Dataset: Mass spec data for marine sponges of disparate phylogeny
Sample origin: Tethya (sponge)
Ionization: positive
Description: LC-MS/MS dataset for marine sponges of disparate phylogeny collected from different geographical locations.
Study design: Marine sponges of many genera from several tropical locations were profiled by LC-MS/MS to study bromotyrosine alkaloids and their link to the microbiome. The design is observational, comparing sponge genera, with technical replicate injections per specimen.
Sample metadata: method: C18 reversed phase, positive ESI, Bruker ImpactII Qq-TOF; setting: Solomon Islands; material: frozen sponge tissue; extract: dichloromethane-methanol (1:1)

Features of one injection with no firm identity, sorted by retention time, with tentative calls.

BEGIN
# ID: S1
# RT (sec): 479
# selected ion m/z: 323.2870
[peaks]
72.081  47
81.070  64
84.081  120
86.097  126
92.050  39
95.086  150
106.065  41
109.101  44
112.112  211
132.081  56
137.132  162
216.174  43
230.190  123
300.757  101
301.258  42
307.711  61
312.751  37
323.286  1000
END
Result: Low-mass fragments fit 112.112 C7H14N+, 106.065 C7H8N+, 95.086 C7H11+, 92.050 C6H6N+, 86.097 C5H12N+, 84.081 C5H10N+, 81.070 C6H9+, 72.081 C4H10N+.

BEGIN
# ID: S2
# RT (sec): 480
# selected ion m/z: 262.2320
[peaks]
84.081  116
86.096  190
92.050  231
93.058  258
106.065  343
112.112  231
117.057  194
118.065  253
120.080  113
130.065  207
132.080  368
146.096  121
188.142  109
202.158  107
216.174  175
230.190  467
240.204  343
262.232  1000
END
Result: Low-mass fragments fit 86.096 C5H12N+.

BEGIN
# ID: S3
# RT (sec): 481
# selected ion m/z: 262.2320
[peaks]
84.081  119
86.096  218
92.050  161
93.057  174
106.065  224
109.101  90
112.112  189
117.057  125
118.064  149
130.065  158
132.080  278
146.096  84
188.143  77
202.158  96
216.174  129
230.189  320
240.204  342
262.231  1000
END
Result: Low-mass fragments fit 86.096 C5H12N+.

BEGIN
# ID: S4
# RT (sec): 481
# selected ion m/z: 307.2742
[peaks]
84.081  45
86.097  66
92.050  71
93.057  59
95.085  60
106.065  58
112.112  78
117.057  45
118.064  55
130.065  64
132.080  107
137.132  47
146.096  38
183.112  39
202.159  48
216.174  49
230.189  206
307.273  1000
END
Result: Formula candidates: C19H35N2O+ (83% of fragment height). Low-mass fragments fit 112.112 C7H14N+, 106.065 C7H8N+, 95.085 C7H11+, 92.050 C6H6N+, 86.097 C5H12N+, 84.081 C5H10N+.

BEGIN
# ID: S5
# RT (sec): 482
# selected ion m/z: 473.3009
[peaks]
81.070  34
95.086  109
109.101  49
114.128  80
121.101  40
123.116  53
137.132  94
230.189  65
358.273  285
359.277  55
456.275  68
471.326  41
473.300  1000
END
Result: Ion formula probably C27H41N2O5+. (p = 0.80).
Peak assignments: m/z 81.070 C6H9+; m/z 95.086 C7H11+; m/z 109.101 C8H13+; m/z 114.128 C7H16N+; m/z 230.189 C16H24N+; m/z 358.273 C23H36NO2+; m/z 456.275 C27H38NO5+ (loss of NH3); m/z 473.300 C27H41N2O5+ precursor

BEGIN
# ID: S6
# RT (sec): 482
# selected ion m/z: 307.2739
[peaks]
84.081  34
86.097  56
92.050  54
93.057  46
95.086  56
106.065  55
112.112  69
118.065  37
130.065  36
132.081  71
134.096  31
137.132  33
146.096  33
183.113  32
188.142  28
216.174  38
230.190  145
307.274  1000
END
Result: Formula candidates: C19H35N2O+ (80% of fragment height). Low-mass fragments fit 134.096 C9H12N+, 112.112 C7H14N+, 106.065 C7H8N+, 95.086 C7H11+, 92.050 C6H6N+, 86.097 C5H12N+, 84.081 C5H10N+.

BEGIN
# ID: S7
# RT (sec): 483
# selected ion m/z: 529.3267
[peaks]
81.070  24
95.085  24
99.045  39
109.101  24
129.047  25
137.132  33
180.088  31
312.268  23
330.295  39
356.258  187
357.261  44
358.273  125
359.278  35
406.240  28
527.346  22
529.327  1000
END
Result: Ion formula probably C30H45N2O6+. This ion alone may not settle the call. (p = 0.61).
Peak assignments: m/z 81.070 C6H9+; m/z 95.085 C7H11+; m/z 99.045 C5H7O2+; m/z 109.101 C8H13+; m/z 312.268 C22H34N+; m/z 356.258 C23H34NO2+; m/z 358.273 C23H36NO2+; m/z 529.327 C30H45N2O6+ precursor

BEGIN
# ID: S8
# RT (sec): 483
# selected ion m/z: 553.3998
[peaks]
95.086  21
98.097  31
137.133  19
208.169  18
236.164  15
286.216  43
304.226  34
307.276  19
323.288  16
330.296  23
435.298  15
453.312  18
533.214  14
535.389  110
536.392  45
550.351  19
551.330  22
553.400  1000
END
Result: Ion formula probably C34H53N2O4+. (p = 0.50).
Peak assignments: m/z 95.086 C7H11+; m/z 98.097 C6H12N+; m/z 208.169 C13H22NO+; m/z 236.164 C14H22NO2+; m/z 286.216 C19H28NO+; m/z 304.226 C19H30NO2+; m/z 307.276 C19H35N2O+; m/z 435.298 C28H39N2O2+; m/z 535.389 C34H51N2O3+ (loss of H2O); m/z 553.400 C34H53N2O4+ precursor

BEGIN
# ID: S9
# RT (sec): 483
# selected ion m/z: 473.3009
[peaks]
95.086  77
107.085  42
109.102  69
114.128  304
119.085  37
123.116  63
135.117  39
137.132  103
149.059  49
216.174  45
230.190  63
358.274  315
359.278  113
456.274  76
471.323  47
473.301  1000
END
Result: Ion formula probably C27H41N2O5+. (p = 0.80).
Peak assignments: m/z 95.086 C7H11+; m/z 107.085 C8H11+; m/z 109.102 C8H13+; m/z 114.128 C7H16N+; m/z 119.085 C9H11+; m/z 149.059 C9H9O2+; m/z 216.174 C15H22N+; m/z 230.190 C16H24N+; m/z 358.274 C23H36NO2+; m/z 456.274 C27H38NO5+ (loss of NH3); m/z 473.301 C27H41N2O5+ precursor

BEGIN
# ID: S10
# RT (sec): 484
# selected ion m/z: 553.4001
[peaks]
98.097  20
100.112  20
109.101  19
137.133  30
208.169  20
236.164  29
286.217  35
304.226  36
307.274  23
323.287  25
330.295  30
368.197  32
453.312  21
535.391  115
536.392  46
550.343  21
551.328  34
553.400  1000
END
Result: Ion formula probably C34H53N2O4+. (p = 0.50).
Peak assignments: m/z 98.097 C6H12N+; m/z 100.112 C6H14N+; m/z 109.101 C8H13+; m/z 208.169 C13H22NO+; m/z 236.164 C14H22NO2+; m/z 286.217 C19H28NO+; m/z 304.226 C19H30NO2+; m/z 307.274 C19H35N2O+; m/z 535.391 C34H51N2O3+ (loss of H2O); m/z 553.400 C34H53N2O4+ precursor

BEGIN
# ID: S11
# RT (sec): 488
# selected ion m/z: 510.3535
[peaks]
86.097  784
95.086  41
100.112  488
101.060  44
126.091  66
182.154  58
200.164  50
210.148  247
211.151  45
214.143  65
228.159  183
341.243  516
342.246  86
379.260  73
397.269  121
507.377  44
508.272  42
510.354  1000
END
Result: Formula candidates: C27H48N3O6+ (83% of fragment height). Low-mass fragments fit 100.112 C6H14N+, 95.086 C7H11+, 86.097 C5H12N+.

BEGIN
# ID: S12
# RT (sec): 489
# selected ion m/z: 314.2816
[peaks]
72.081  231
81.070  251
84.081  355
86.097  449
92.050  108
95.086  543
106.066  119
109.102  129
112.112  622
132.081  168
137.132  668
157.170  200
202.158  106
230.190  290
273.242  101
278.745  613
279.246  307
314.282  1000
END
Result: Mass differences fit H2O + NH3 to 279.246. Low-mass fragments fit 157.170 C9H21N2+, 132.081 C9H10N+, 112.112 C7H14N+, 109.102 C8H13+, 106.066 C7H8N+, 95.086 C7H11+, 92.050 C6H6N+, 86.097 C5H12N+, 84.081 C5H10N+, 81.070 C6H9+, 72.081 C4H10N+.

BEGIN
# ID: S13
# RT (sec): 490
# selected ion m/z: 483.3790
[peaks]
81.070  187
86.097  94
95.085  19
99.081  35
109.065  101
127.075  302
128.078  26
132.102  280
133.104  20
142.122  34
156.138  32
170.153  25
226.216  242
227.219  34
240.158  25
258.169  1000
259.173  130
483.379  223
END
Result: Ion formula probably C27H51N2O5+. (p = 0.56).
Peak assignments: m/z 81.070 C6H9+; m/z 86.097 C5H12N+; m/z 109.065 C7H9O+; m/z 127.075 C7H11O2+; m/z 132.102 C6H14NO2+; m/z 226.216 C14H28NO+; m/z 258.169 C13H24NO4+; m/z 483.379 C27H51N2O5+ precursor

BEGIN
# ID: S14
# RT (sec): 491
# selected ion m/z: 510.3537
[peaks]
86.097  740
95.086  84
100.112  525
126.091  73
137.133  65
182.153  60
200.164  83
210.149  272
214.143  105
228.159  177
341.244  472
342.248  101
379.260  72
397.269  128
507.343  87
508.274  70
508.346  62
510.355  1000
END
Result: Formula candidates: C27H48N3O6+ (81% of fragment height). Low-mass fragments fit 100.112 C6H14N+, 95.086 C7H11+, 86.097 C5H12N+.

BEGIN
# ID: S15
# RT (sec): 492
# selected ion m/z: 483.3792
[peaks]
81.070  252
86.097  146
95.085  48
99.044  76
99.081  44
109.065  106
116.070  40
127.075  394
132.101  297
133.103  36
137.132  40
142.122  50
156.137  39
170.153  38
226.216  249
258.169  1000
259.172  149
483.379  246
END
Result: Ion formula probably C27H51N2O5+. (p = 0.56).
Peak assignments: m/z 81.070 C6H9+; m/z 86.097 C5H12N+; m/z 95.085 C7H11+; m/z 99.044 C5H7O2+; m/z 99.081 C6H11O+; m/z 109.065 C7H9O+; m/z 127.075 C7H11O2+; m/z 132.101 C6H14NO2+; m/z 142.122 C8H16NO+; m/z 226.216 C14H28NO+; m/z 258.169 C13H24NO4+; m/z 483.379 C27H51N2O5+ precursor

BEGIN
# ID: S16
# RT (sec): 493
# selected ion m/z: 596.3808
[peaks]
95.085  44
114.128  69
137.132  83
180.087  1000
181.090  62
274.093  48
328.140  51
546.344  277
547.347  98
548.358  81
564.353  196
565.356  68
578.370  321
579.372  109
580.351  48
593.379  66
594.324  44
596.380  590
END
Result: Formula candidates: C32H54NO9+ (89% of fragment height). If right, neutral C32H53NO9, [M+H]+. Assuming C32H54NO9+: main product ions: 580.351 C31H50NO9+, 578.370 C32H52NO8+, 564.353 C31H50NO8+, 548.358 C31H50NO7+, 546.344 C31H48NO7+, 328.140 C15H22NO7+, 274.093 C11H16NO7+, 180.087 C6H14NO5+, 114.128 C7H16N+, 95.085 C7H11+. Mass differences fit H2O to 578.370, CH4O to 564.353.

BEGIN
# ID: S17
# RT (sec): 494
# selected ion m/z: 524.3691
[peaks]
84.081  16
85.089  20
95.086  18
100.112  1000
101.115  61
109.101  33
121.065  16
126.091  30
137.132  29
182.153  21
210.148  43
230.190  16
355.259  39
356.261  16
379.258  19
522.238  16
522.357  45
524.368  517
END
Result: Formula candidates: C26H55NO7P+ (82% of fragment height). Low-mass fragments fit 100.112 C6H14N+.

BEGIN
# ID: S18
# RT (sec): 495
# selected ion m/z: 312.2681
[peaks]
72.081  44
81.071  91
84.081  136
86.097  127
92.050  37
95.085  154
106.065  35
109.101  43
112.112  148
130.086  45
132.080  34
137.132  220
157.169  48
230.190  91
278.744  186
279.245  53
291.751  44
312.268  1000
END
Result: Ion formula probably C22H34N+. (p = 0.52).
Peak assignments: m/z 72.081 C4H10N+; m/z 81.071 C6H9+; m/z 84.081 C5H10N+; m/z 86.097 C5H12N+; m/z 92.050 C6H6N+; m/z 95.085 C7H11+; m/z 106.065 C7H8N+; m/z 109.101 C8H13+; m/z 112.112 C7H14N+; m/z 132.080 C9H10N+; m/z 230.190 C16H24N+ (loss of C6H10); m/z 312.268 C22H34N+ precursor

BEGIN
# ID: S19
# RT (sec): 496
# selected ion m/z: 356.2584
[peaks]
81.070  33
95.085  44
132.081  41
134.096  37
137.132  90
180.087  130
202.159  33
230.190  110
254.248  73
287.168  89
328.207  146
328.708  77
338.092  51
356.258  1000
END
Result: Low-mass fragments fit 134.096 C9H12N+, 132.081 C9H10N+, 95.085 C7H11+, 81.070 C6H9+.

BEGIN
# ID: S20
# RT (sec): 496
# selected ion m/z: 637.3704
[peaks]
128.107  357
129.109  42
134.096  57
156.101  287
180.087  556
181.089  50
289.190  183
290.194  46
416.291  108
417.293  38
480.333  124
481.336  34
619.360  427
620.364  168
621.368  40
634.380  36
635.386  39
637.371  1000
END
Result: Formula candidates: C33H53N2O10+ (85% of fragment height). Mass differences fit H2O to 619.360. Low-mass fragments fit 134.096 C9H12N+.

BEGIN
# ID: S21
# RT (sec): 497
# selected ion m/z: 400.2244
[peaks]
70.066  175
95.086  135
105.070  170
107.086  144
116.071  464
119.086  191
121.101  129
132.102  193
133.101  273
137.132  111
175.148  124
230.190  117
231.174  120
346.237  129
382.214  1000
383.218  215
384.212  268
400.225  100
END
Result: Ion formula probably C21H35ClNO4+. (p = 0.53).
Peak assignments: m/z 70.066 C4H8N+; m/z 95.086 C7H11+; m/z 105.070 C8H9+; m/z 107.086 C8H11+; m/z 116.071 C5H10NO2+; m/z 119.086 C9H11+; m/z 132.102 C6H14NO2+; m/z 175.148 C13H19+; m/z 230.190 C16H24N+; m/z 231.174 C16H23O+; m/z 346.237 C21H32NO3+ (loss of H3ClO); m/z 382.214 C21H33ClNO3+ (loss of H2O); m/z 400.225 C21H35ClNO4+ precursor

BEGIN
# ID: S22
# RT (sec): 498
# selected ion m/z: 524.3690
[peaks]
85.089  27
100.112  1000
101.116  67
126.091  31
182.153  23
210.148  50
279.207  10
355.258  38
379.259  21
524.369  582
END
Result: Formula candidates: C26H55NO7P+ (89% of fragment height). Low-mass fragments fit 100.112 C6H14N+.

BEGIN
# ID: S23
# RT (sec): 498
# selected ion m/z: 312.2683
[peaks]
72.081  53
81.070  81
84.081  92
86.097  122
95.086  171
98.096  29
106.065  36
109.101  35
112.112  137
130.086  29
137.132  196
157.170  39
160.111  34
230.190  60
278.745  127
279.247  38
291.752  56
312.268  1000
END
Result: Ion formula probably C22H34N+. (p = 0.52).
Peak assignments: m/z 72.081 C4H10N+; m/z 81.070 C6H9+; m/z 84.081 C5H10N+; m/z 86.097 C5H12N+; m/z 95.086 C7H11+; m/z 98.096 C6H12N+; m/z 106.065 C7H8N+; m/z 109.101 C8H13+; m/z 112.112 C7H14N+; m/z 230.190 C16H24N+ (loss of C6H10); m/z 312.268 C22H34N+ precursor

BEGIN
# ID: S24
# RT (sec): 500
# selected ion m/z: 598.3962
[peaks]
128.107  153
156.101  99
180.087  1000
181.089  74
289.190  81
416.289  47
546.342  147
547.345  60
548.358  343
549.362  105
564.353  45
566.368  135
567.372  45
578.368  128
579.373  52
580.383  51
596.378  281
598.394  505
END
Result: Formula candidates: C32H56NO9+ (96% of fragment height). If right, neutral C32H55NO9, [M+H]+. Assuming C32H56NO9+: fragment formulas: 580.383 C32H54NO8+, 566.368 C31H52NO8+, 564.353 C31H50NO8+, 548.358 C31H50NO7+, 546.342 C31H48NO7+, 180.087 C6H14NO5+, 156.101 C8H14NO2+, 128.107 C7H14NO+. Mass differences fit CH4O to 566.368.

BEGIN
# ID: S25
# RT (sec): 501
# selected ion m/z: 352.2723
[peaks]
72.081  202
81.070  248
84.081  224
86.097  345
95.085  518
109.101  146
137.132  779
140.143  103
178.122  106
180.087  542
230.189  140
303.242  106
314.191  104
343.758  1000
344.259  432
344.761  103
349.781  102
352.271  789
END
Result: Low-mass fragments fit 140.143 C9H18N+, 109.101 C8H13+, 95.085 C7H11+, 86.097 C5H12N+, 84.081 C5H10N+, 81.070 C6H9+, 72.081 C4H10N+.
